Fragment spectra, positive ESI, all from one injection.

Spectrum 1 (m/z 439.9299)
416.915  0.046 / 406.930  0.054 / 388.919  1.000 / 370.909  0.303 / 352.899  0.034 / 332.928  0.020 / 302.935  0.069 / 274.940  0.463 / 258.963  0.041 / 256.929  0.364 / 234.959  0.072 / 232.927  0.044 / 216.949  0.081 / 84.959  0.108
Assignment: Reads as inorganic or metal-containing ion. tR 0.6 min.

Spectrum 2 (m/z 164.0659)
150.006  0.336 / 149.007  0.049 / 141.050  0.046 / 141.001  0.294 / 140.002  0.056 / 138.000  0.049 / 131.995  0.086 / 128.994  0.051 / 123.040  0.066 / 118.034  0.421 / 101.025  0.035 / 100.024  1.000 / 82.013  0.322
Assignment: Reads as magnesium adduct ion (MgC6H10N3O+). tR 0.6 min.

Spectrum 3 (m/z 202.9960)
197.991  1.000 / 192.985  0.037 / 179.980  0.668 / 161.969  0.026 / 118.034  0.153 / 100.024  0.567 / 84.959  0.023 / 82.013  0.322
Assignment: Reads as magnesium adduct ion (MgC4H7N2O4S+). tR 0.6 min.

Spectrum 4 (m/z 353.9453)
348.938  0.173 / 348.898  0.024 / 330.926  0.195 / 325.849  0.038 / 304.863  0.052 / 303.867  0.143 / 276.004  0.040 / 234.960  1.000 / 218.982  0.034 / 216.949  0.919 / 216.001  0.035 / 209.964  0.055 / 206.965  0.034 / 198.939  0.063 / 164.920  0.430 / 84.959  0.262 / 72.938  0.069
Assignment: Reads as inorganic or metal-containing ion. tR 0.6 min.

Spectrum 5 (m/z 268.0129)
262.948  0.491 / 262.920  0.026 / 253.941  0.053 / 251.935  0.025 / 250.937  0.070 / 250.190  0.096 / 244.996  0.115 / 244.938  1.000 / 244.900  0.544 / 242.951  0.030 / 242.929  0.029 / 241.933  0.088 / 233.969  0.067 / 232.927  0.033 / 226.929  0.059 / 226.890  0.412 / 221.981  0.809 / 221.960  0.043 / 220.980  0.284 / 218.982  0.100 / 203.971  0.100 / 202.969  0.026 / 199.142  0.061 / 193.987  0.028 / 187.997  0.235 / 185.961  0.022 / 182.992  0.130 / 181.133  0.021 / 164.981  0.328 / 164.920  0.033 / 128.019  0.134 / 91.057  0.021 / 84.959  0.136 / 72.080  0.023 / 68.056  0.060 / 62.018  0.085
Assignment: Reads as inorganic or metal-containing ion. tR 0.6 min.

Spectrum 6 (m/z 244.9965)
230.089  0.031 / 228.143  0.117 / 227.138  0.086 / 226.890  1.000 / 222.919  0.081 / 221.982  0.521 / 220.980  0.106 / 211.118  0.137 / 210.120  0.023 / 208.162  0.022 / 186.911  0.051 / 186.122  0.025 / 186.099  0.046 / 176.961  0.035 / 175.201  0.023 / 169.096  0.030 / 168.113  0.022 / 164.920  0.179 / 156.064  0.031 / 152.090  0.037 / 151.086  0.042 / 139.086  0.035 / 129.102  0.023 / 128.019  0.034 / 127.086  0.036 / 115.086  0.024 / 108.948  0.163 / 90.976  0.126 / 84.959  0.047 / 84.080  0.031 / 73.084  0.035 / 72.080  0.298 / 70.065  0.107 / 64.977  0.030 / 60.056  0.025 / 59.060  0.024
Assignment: Reads as inorganic or metal-containing ion. A better scan would help confirm this. tR 0.6 min.

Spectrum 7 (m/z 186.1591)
186.159  0.950 (precursor) / 142.133  0.033 / 115.086  1.000 (C5H11N2O+) / 72.080  0.550 (C4H10N+)
Assignment: Ion formula probably C9H20N3O+. tR 0.6 min.

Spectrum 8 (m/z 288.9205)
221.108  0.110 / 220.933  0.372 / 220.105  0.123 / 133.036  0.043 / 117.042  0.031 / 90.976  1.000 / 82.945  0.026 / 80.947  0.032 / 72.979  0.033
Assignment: Reads as inorganic or metal-containing ion. A better scan would help confirm this. tR 0.6 min.

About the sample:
Listed for the study as a whole: environmental samples, Synechococcus
Mass spectrometer: Q Exactive Plus
Preparation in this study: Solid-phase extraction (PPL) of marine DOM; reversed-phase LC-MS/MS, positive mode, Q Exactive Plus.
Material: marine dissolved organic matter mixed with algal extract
Method: positive mode MS2, Q Exactive Plus
Project: DOM Inter-Laboratory-LCMS-2021-Lab030
Keywords: DOM, Interlab study
